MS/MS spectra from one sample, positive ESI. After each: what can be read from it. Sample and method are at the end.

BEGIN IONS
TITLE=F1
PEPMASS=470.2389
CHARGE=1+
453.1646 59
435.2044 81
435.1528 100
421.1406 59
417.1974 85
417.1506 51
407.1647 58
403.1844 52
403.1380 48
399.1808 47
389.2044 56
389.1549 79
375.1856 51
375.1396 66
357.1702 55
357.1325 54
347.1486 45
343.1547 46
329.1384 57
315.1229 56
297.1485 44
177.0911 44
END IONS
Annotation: Ion formula C23H36NO9+; adduct and structure open. RT = 403 s

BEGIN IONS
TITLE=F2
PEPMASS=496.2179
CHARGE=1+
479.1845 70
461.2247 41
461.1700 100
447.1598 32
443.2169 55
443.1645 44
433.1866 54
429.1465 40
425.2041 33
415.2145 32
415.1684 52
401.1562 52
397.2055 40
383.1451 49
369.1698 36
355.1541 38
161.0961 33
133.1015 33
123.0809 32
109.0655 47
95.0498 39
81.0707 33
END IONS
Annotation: Ion formula C24H34NO10+; adduct and structure open. RT = 404 s

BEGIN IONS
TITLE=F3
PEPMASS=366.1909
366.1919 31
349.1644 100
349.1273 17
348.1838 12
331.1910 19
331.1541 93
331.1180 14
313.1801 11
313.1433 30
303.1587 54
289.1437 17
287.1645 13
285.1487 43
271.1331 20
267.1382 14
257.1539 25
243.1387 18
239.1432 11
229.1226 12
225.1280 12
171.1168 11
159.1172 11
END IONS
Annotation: Likely formula C19H24O6 ([M+NH4]+, ion C19H28NO6+). RT = 405 s

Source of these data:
Source given for the study: environmental samples
Acquired on: Q Exactive
Preparation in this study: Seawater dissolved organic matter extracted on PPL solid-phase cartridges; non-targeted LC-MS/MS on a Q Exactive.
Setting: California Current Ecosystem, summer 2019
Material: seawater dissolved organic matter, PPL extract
Extract: PPL solid-phase extraction
Title: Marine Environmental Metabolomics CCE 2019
